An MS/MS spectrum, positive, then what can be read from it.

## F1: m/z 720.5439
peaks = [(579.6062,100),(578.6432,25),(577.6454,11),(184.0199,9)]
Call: Ion formula probably C39H77NO8P+. The selected precursor is its M+2 isotope peak. Retention 3363 s.

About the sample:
Species: Homo sapiens
MS platform: LTQ Orbitrap Velos
Treatment: MERS-CoV delta35 mutant infection
Method: lipidomics, positive mode
Time: 12 hours
Material: Calu-3 2B4 cells
Title: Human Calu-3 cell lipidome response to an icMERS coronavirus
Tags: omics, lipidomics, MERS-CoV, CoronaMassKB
